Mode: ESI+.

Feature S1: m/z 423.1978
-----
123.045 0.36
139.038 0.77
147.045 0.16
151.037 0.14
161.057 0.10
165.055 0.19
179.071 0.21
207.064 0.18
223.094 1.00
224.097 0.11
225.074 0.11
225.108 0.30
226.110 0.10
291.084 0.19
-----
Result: Ion formula probably C20H32NaO8+. This scan alone may not settle the call. Confidence 0.65. Eluted at 2.0 min.
Peak assignments: 123.045 = C7H7O2+; 139.038 = C7H7O3+; 147.045 = C9H7O2+; 151.037 = C6H8NaO3+; 161.057 = C8H10NaO2+; 165.055 = C9H9O3+; 179.071 = C10H11O3+; 207.064 = C9H12NaO4+; 223.094 = C10H16NaO4+; 225.074 = C9H14NaO5+; 291.084 = C13H16NaO6+

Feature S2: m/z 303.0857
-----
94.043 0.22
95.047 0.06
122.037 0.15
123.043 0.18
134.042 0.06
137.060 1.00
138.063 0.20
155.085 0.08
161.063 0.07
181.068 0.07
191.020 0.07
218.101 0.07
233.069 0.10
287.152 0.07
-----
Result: Ion C16H15O6+, likely [M+H]+ of C16H14O6; structure open. Confidence 0.75. Eluted at 2.0 min.
Peak assignments: 122.037 = C7H6O2+•; 123.043 = C7H7O2+; 137.060 = C8H9O2+

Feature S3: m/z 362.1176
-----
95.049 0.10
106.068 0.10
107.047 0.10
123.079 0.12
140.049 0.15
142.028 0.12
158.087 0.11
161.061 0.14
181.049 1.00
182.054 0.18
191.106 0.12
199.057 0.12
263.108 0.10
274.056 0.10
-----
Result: Candidate ion formulas, none certain: C17H20N3O4S+ (86% of fragment height). Eluted at 2.7 min.

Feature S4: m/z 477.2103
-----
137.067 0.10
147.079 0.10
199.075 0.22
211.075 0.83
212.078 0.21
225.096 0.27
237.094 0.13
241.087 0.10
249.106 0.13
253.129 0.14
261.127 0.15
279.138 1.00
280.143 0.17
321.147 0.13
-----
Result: Ion formula probably C25H33O9+. Confidence 0.57. Eluted at 2.8 min.
Possible structures for C25H32O9 [M+H]+ (probability): 21% OCC1OC(OC2CCc3ccc(O)c(c3)-c3cc(ccc3O)CCC(O)C2)C(O)C(O)C1O; 79% other
Peak assignments: 199.075 = C13H11O2+; 211.075 = C14H11O2+; 225.096 = C8H17O7+; 241.087 = C15H13O3+; 253.129 = C10H21O7+; 261.127 = C19H17O+; 279.138 = C19H19O2+

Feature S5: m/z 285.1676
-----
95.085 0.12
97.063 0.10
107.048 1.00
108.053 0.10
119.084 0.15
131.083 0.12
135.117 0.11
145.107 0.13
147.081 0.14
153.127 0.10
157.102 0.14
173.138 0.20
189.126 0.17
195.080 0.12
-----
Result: Precursor loses C5H8O4 to 153.127. Fragments with one fitting formula: 135.117 C10H15+, 95.085 C7H11+. Eluted at 3.7 min.

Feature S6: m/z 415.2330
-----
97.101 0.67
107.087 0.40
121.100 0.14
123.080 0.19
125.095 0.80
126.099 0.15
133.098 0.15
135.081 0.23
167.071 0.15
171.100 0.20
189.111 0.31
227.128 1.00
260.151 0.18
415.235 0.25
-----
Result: Fragments with one fitting formula: 167.071 C9H11O3+, 107.087 C8H11+, 97.101 C7H13+. Eluted at 4.3 min.

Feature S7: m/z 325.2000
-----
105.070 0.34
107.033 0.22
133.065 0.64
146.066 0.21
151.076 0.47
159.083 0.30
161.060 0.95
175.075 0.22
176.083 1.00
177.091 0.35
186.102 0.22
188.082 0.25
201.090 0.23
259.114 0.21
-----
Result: Ion formula probably C18H29O5+. Eluted at 5.2 min.

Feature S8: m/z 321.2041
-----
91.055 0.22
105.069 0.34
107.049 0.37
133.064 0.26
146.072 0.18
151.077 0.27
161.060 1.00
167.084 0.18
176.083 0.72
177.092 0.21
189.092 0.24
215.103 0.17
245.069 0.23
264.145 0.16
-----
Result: Fragments with one fitting formula: 105.069 C8H9+, 91.055 C7H7+. Candidate ion formulas, none certain: C19H29O4+ (62% of fragment height). Eluted at 5.2 min.

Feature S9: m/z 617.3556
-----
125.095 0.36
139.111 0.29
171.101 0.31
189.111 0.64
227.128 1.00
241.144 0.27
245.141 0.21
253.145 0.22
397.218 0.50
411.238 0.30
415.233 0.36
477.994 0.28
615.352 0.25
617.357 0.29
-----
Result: Ion formula probably C31H53O12+. This scan alone may not settle the call. Eluted at 5.4 min.

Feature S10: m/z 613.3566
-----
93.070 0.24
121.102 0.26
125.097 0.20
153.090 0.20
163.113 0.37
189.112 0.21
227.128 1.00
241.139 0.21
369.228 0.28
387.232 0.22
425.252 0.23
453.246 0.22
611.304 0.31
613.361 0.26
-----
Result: Fragments with one fitting formula: 163.113 C11H15O+, 125.097 C8H13O+, 93.070 C7H9+. Eluted at 5.5 min.

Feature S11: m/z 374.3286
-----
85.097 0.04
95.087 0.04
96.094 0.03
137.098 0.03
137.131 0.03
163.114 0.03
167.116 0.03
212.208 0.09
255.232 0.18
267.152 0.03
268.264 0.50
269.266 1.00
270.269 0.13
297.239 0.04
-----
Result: Ion formula probably C21H44NO4+. Eluted at 5.6 min.

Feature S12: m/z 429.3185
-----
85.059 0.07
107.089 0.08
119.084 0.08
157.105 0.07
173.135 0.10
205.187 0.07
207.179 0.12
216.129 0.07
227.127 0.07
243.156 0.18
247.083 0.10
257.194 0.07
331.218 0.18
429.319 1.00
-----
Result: No confident match or formula. Eluted at 5.8 min.

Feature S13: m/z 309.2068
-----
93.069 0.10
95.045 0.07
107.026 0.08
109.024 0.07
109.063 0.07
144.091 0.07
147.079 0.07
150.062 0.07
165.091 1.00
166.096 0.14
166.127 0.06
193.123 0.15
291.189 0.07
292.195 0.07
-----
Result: Ion C18H29O4+, likely [M+H]+ of C18H28O4; structure open. Confidence 0.72. Eluted at 5.8 min.
Peak assignments: 93.069 = C7H9+; 165.091 = C10H13O2+; 193.123 = C12H17O2+

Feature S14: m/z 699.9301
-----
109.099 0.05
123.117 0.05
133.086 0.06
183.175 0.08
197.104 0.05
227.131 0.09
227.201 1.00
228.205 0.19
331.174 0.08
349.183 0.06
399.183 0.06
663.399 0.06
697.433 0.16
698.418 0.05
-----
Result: Fragments with one fitting formula: 133.086 C6H13O3+, 123.117 C9H15+. Eluted at 5.8 min.

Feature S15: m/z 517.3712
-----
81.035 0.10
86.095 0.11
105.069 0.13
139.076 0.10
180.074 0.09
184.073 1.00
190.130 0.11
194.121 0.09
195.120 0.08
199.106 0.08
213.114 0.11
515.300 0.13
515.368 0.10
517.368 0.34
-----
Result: Fragments with one fitting formula: 105.069 C8H9+, 86.095 C5H12N+, 81.035 C5H5O+. Eluted at 5.9 min.

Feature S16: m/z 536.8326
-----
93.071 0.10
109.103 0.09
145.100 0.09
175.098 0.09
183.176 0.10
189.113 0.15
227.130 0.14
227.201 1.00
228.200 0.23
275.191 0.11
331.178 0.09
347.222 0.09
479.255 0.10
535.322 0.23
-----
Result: No confident match or formula. Eluted at 6.1 min.

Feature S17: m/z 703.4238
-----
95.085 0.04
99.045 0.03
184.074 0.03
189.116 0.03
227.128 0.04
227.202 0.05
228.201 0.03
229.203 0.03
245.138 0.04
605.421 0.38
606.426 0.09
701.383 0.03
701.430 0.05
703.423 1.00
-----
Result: Ion C34H64NaO13+, likely [M+Na]+ of C34H64O13; structure open. This ion alone may not settle the call. Confidence 0.86. Eluted at 6.2 min.
Peak assignments: 95.085 = C7H11+; 227.128 = C12H19O4+; 245.138 = C12H21O5+; 605.421 = C30H62NaO10+ (C4H2O3 lost); 703.423 = C34H64NaO13+ precursor

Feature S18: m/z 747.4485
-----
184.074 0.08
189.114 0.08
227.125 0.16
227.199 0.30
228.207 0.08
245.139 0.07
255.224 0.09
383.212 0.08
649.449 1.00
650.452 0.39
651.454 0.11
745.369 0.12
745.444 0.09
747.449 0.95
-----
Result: Ion C36H68NaO14+, likely [M+Na]+ of C36H68O14; structure open. This ion alone may not settle the call. Confidence 0.79. Eluted at 6.2 min.
Peak assignments: 227.125 = C10H20NaO4+; 227.199 = C14H27O2+; 245.139 = C12H21O5+

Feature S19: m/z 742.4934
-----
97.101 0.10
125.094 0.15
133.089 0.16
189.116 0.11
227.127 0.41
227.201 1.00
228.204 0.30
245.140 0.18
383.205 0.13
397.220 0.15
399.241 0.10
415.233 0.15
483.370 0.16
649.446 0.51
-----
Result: Ion C36H72NO14+, likely [M+NH4]+ of C36H68O14; structure open. This scan alone may not settle the call. Confidence 0.83. Eluted at 6.2 min.
Peak assignments: 97.101 = C7H13+; 189.116 = C12H15NO+•; 227.127 = C12H19O4+; 227.201 = C14H27O2+; 245.140 = C12H21O5+; 383.205 = C20H31O7+; 397.220 = C21H33O7+

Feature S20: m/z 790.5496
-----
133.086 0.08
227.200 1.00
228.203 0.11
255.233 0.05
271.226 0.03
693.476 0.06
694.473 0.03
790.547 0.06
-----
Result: Likely CCCCCCCCCCCC(=O)OCCOCCOCCOCCOCCOCCOCCOCCOCCOCCOCCOCCOCCO or a close isomer (C38H76O15, [M+NH4]+). Class: Fatty Acyls. Confidence 0.70. Eluted at 6.2 min.
Possible structures for C38H76O15 [M+NH4]+ (probability): 70% CCCCCCCCCCCC(=O)OCCOCCOCCOCCOCCOCCOCCOCCOCCOCCOCCOCCOCCO; 30% other
Peak assignments: 133.086 = C6H13O3+; 227.200 = C14H27O2+; 255.233 = C16H31O2+; 693.476 = C36H69O12+ (C2H11NO3 lost); 790.547 = C38H80NO15+ precursor

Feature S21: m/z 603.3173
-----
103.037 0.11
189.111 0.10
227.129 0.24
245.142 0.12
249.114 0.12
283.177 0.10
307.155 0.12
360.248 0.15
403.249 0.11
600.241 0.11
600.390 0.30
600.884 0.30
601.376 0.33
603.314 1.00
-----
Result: Unassigned. Eluted at 6.4 min.

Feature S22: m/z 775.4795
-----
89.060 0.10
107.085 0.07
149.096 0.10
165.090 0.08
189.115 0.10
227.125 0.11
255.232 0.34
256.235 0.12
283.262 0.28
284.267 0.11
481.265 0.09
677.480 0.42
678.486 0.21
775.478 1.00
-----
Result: Fragments with one fitting formula: 107.085 C8H11+, 89.060 C4H9O2+. Eluted at 6.8 min.

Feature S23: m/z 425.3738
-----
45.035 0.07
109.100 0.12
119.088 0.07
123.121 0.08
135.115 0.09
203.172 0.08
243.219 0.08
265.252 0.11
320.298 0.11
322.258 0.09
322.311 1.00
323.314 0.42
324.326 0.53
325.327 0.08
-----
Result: Ion C25H49N2O3+, likely [M+H]+ of C25H48N2O3; structure open. Class: Carboxylic acids and derivatives. Confidence 0.80. Eluted at 6.9 min.
Possible structures (probability): 43% CCCCCCCCC=CCCCCCCCC(=O)NCCC[N+](C)(C)CC(=O)[O-] as [M+H]+; 10% CCCCCCCCC=CCCCCCCCC(=O)NCCC[N+](C)(C)CC(=O)O as [M]+; 47% other
Peak assignments: 265.252 = C18H33O+; 322.311 = C21H40NO+; 324.326 = C21H42NO+

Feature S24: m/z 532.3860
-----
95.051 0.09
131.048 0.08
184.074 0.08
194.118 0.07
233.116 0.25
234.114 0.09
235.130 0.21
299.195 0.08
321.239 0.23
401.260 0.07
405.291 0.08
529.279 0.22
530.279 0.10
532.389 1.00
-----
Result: Unknown. Eluted at 6.9 min.

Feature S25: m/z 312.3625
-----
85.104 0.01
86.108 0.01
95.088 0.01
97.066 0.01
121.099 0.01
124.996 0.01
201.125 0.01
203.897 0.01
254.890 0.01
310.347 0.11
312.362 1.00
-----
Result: Ion formula probably C21H46N+. Eluted at 6.9 min.

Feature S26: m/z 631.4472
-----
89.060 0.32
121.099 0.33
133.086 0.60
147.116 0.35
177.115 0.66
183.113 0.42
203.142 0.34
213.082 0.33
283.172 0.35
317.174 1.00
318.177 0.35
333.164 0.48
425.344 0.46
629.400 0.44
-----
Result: Fragments with one fitting formula: 133.086 C6H13O3+, 89.060 C4H9O2+. Eluted at 7.0 min.

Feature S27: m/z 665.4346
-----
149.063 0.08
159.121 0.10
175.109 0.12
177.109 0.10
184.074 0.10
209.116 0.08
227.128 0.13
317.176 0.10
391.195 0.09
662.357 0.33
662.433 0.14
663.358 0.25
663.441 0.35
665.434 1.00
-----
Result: Unassigned. Eluted at 7.1 min.

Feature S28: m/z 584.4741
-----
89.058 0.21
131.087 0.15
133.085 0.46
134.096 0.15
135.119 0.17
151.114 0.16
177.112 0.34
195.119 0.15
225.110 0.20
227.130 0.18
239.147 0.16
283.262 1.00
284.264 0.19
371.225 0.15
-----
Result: Ion formula probably C30H66NO9+. This scan alone may not settle the call. Eluted at 7.2 min.

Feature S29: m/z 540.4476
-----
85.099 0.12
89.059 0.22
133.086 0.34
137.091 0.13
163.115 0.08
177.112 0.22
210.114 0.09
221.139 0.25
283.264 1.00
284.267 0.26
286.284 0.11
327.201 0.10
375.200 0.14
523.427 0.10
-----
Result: Ion C28H62NO8+, likely [M+NH4]+ of C28H58O8; structure open. Confidence 0.74. Eluted at 7.2 min.
Possible structures for C28H58O8 [M+NH4]+ (probability): 39% CCCCCCCCCCCCCCOCCOCCOCCOCCOCCOCCOCCO; 6% CCCCCCCCOCCOCCOCCOCCOCCOCCOCCOCCCCCC; 3% CCCCCCCCCCCCOCCOCCOCCOCCOCCOCCOCCOCC; 52% other
Peak assignments: 283.264 = C18H35O2+; 327.201 = C14H31O8+

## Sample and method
Sample origin: Homo sapiens
Acquired on: maXis
This injection: time: lab visit; method: reverse phase C18, ESI positive, maXis Impact HD; clinical group: transplant recipients, chronic illness; side: Right; extract: methanol 100%; treatment: immunosuppressant therapy after organ transplant; material: hand skin swab
Study: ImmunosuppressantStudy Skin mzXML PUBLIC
